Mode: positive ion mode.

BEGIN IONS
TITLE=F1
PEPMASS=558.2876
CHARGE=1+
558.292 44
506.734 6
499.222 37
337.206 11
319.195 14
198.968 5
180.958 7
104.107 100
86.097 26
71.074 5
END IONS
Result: By mass alone: 104.107 C5H14NO+, 86.097 C5H12N+. Possible markers: 104.107 (choline), 86.097 (leucine or isoleucine immonium). Retention 548 s. Energy setting: 40.

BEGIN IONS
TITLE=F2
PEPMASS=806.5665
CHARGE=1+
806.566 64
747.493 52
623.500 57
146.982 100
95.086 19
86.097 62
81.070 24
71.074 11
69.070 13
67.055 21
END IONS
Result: Tentative composition C44H82NNaO8P+. Retention 549 s. Energy setting: 40.
Peak assignments: 67.055 C5H7+; 69.070 C5H9+; 81.070 C6H9+; 86.097 C5H12N+; 95.086 C7H11+; 146.982 C2H5NaO4P+; 747.493 C41H73NaO8P+ (C3H9N lost); 806.566 precursor

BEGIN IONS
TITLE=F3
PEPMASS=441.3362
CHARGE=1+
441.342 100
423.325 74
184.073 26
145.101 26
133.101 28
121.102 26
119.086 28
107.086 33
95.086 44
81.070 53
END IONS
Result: By mass alone: 145.101 C11H13+, 133.101 C10H13+, 121.102 C9H13+, 119.086 C9H11+, 107.086 C8H11+, 95.086 C7H11+, 81.070 C6H9+. Retention 548 s. Energy setting: 40.

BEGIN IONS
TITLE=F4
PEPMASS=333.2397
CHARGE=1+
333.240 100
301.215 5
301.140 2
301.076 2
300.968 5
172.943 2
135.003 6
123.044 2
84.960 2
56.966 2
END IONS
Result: Neutral losses: CH4O to 301.215. By mass alone: 123.044 C7H7O2+. Retention 545 s. Energy setting: 40.

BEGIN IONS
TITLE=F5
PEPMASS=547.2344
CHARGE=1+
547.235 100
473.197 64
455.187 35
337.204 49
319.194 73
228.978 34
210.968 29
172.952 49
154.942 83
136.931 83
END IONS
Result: Not annotated. Retention 548 s. Energy setting: 40.

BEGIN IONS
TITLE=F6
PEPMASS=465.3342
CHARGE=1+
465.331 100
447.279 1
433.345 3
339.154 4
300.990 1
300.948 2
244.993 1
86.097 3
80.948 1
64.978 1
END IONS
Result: By mass alone: 86.097 C5H12N+. Retention 546 s. Energy setting: 40.

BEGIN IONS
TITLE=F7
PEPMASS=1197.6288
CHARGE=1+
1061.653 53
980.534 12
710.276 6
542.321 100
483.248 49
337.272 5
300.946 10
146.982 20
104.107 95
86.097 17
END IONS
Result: By mass alone: 104.107 C5H14NO+, 86.097 C5H12N+. Possible markers: 104.107 (choline), 86.097 (leucine or isoleucine immonium). Retention 552 s. Energy setting: 40.

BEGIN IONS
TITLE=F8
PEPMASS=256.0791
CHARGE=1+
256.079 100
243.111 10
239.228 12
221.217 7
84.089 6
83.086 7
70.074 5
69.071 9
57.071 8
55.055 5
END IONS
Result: By mass alone: 69.071 C5H9+. The spectrum may be mixed. Retention 546 s. Energy setting: 40.

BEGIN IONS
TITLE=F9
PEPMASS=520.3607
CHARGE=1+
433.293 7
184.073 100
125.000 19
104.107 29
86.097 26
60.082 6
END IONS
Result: By mass alone: 104.107 C5H14NO+, 86.097 C5H12N+. Possible markers: 104.107 (choline). Formula candidates: C28H51NNaO6+ (88% of fragment height). The spectrum may be mixed. Retention 546 s. Energy setting: 40.

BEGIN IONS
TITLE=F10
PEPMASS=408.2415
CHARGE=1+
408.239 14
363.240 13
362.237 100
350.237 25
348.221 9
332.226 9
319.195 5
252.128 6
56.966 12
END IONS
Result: Neutral losses: CH2O2 to 362.237. Formula candidates: C19H38NO6S+ (73% of fragment height). The first would be C19H37NO6S as [M+H]+. If C19H38NO6S+: main product ions: 362.237 C18H36NO4S+, 350.237 C17H36NO4S+, 348.221 C17H34NO4S+, 332.226 C17H34NO3S+, 319.195 C16H31O4S+, 252.128 C10H22NO4S+. Retention 549 s. Energy setting: 40.

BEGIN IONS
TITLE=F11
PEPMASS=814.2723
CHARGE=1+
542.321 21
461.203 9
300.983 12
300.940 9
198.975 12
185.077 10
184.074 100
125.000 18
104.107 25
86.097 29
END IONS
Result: By mass alone: 104.107 C5H14NO+, 86.097 C5H12N+. Possible markers: 104.107 (choline). Retention 550 s. Energy setting: 40.

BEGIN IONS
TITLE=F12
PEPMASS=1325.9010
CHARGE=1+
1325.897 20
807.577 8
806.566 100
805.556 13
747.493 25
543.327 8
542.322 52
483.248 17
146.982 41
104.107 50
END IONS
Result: By mass alone: 104.107 C5H14NO+. Possible markers: 104.107 (choline). Retention 552 s. Energy setting: 40.

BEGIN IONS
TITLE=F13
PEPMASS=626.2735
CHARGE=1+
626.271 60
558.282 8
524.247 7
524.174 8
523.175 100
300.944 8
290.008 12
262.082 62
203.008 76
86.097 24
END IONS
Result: By mass alone: 86.097 C5H12N+. Possible markers: 86.097 (leucine or isoleucine immonium). Retention 548 s. Energy setting: 40.

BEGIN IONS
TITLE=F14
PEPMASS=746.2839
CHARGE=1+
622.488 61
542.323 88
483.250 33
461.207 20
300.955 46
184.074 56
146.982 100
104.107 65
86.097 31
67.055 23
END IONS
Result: By mass alone: 104.107 C5H14NO+, 86.097 C5H12N+, 67.055 C5H7+. Possible markers: 104.107 (choline). Retention 548 s. Energy setting: 40.

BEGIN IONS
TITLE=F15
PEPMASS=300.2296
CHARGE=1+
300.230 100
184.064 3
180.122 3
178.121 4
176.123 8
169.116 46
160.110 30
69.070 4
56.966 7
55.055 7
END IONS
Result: The ion is C18H31NNaO+. Another ion of the same compound would help confirm this. The spectrum may be mixed. Retention 553 s. Energy setting: 40.

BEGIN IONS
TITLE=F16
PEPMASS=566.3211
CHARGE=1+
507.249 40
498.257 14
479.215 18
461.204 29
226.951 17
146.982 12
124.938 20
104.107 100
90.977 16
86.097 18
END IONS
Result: Neutral losses: C3H9N to 507.249. By mass alone: 104.107 C5H14NO+, 86.097 C5H12N+. Possible markers: 104.107 (choline), 86.097 (leucine or isoleucine immonium). The spectrum may be mixed. Retention 545 s. Energy setting: 40.

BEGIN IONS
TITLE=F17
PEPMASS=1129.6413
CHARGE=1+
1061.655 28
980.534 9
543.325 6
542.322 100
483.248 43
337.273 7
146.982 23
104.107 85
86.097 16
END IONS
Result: By mass alone: 104.107 C5H14NO+, 86.097 C5H12N+. Possible markers: 104.107 (choline), 86.097 (leucine or isoleucine immonium). Retention 551 s. Energy setting: 40.

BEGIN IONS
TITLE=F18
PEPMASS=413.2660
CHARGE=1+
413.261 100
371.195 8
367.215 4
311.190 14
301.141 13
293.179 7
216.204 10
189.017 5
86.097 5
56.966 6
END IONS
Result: By mass alone: 86.097 C5H12N+. Retention 546 s. Energy setting: 40.

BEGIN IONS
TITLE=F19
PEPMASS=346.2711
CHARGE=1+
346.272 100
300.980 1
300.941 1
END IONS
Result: The ion is C20H37NNaO2+. Another ion of the same compound would help confirm this. Retention 549 s. Energy setting: 40.

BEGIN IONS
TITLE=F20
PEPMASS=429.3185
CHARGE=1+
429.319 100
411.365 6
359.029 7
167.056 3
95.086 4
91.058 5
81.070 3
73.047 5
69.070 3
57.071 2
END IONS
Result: Reads as siloxane background ion. This scan alone may not settle the call. The spectrum may be mixed. Retention 546 s. Energy setting: 40.

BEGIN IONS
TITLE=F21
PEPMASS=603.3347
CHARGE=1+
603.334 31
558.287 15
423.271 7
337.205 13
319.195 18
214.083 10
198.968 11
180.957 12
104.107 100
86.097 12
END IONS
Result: By mass alone: 104.107 C5H14NO+, 86.097 C5H12N+. Possible markers: 104.107 (choline). Retention 549 s. Energy setting: 40.

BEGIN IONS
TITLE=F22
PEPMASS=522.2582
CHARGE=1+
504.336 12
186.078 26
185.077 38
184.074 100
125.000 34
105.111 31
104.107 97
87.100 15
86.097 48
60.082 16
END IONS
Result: Tentative composition C25H42NNaO7P+. The spectrum may be mixed. Retention 551 s. Energy setting: 40.
Peak assignments: 60.082 C3H10N+; 86.097 C5H12N+; 104.107 C5H14NO+

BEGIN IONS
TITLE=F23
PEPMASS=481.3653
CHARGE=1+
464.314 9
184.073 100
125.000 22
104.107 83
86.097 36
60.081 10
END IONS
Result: By mass alone: 104.107 C5H14NO+, 86.097 C5H12N+, 60.081 C3H10N+. Possible markers: 104.107 (choline). The spectrum may be mixed. Retention 546 s. Energy setting: 40.

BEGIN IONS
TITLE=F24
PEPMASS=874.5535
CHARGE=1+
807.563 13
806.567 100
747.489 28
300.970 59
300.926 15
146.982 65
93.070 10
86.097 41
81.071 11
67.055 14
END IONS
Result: By mass alone: 86.097 C5H12N+, 81.071 C6H9+, 67.055 C5H7+. Possible markers: 86.097 (leucine or isoleucine immonium). Retention 552 s. Energy setting: 40.

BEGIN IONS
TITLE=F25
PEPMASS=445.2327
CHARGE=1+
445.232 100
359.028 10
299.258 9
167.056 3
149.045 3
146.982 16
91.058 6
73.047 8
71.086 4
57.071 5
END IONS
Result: By mass alone: 149.045 C5H9O5+, 71.086 C5H11+. Retention 547 s. Energy setting: 40.

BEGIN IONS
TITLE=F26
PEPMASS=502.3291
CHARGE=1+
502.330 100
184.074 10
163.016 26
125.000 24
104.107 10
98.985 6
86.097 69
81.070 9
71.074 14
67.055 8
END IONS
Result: Ion C26H49NO6P+, likely [M+H]+ of C26H48NO6P; structure open. Retention 549 s. Energy setting: 40.
Peak assignments: 67.055 C5H7+; 81.070 C6H9+; 86.097 C5H12N+; 98.985 H4O4P+; 104.107 C5H14NO+; 125.000 C2H6O4P+; 163.016 C5H8O4P+; 184.074 C5H15NO4P+; 502.330 precursor

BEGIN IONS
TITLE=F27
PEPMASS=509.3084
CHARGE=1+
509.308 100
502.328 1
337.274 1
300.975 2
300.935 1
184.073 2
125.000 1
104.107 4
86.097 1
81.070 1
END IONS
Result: By mass alone: 104.107 C5H14NO+, 86.097 C5H12N+, 81.070 C6H9+. Possible markers: 104.107 (choline). Retention 549 s. Energy setting: 40.

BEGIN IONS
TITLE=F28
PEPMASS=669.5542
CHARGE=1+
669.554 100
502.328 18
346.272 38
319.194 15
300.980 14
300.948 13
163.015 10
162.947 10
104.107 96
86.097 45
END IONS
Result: Likely the lipid NAE 18:2 (C20H37NO2, [2M+Na]+). Another ion of the same compound would help confirm this. Retention 550 s. Energy setting: 40.
Peak assignments: 86.097 C5H12N+; 104.107 C5H14NO+; 346.272 C20H37NNaO2+; 669.554 precursor

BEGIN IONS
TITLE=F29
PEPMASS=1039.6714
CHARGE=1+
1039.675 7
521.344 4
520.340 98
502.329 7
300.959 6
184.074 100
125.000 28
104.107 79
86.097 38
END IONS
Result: Tentative composition C52H101N2O14P2+. Retention 551 s. Energy setting: 40.
Peak assignments: 86.097 C5H12N+; 104.107 C5H14NO+; 125.000 C2H6O4P+; 184.074 C5H15NO4P+; 502.329 C26H49NO6P+; 1039.675 precursor

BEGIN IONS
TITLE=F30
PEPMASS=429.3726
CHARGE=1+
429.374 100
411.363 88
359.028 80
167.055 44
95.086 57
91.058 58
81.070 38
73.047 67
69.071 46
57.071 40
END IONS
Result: Ion C29H49O2+, likely [M+H]+ of C29H48O2; structure open. The spectrum may be mixed. Retention 546 s. Energy setting: 40.
Possible structures for C29H48O2 [M+H]+ (probability): 6alpha-hydroxystigmast-4-en-3-one, CCC(CCC(C)C1CCC2C3CC(O)C4=CC(=O)CCC4(C)C3CCC12C)C(C)C, p=24%; CCC(CCC(C)C1CCC2C3C(=O)C=C4CC(O)CCC4(C)C3CCC12C)C(C)C, p=7%; none of these, p=69%
Peak assignments: 57.071 C4H9+; 69.071 C5H9+; 81.070 C6H9+; 95.086 C7H11+; 411.363 C29H47O+ (H2O lost); 429.374 precursor

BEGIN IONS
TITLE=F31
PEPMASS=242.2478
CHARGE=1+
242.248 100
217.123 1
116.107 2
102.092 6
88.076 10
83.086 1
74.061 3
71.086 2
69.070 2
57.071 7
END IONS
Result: [M+H]+ of C15H31NO; a weak lead is Pentadecanamide, CCCCCCCCCCCCCCC(N)=O or something close to it. Retention 552 s. Energy setting: 40.
Possible structures for C15H31NO [M+H]+ (probability): Pentadecanamide, CCCCCCCCCCCCCCC(N)=O, p=29%; none of these, p=71%
Peak assignments: 57.071 C4H9+ (C11H23NO lost); 69.070 C5H9+ (C10H23NO lost); 71.086 C5H11+ (C10H21NO lost); 74.061 C3H8NO+ (C12H24 lost); 83.086 C6H11+ (C9H21NO lost); 88.076 C4H10NO+ (C11H22 lost); 102.092 C5H12NO+ (C10H20 lost); 116.107 C6H14NO+ (C9H18 lost); 242.248 precursor

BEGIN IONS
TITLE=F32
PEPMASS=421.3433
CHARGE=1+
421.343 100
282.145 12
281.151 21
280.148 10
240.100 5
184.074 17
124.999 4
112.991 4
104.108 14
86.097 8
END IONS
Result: By mass alone: 104.108 C5H14NO+, 86.097 C5H12N+. Possible markers: 104.108 (choline). Retention 553 s. Energy setting: 40.

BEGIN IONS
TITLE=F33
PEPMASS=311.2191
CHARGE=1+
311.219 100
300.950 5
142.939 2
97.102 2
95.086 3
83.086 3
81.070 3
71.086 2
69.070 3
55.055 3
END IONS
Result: Tentative composition C16H32NaO4+. Retention 545 s. Energy setting: 40.
Peak assignments: 55.055 C4H7+; 69.070 C5H9+; 71.086 C5H11+; 81.070 C6H9+; 83.086 C6H11+; 95.086 C7H11+; 97.102 C7H13+; 311.219 precursor

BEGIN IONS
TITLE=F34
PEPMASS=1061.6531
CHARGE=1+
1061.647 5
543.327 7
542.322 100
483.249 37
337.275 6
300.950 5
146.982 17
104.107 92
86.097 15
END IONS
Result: The ion is C52H100N2NaO14P2+. Class: Glycerophospholipids. Retention 551 s. Energy setting: 40.
Peak assignments: 86.097 C5H12N+; 104.107 C5H14NO+; 146.982 C2H5NaO4P+; 1061.647 precursor

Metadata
Sample origin: Triticum aestivum
Instrument: Thermo Q Exactive HF-X Orbitrap
Run details: extract: 80% methanol; strain: Zhoumai 22; material: grain; method: positive polarity, C18; cultivar: ZM22; chromatography: Reversed phase; Thermo Hypersil GOLD C18 (100 x 2.1mm, 1.9um)
Dataset: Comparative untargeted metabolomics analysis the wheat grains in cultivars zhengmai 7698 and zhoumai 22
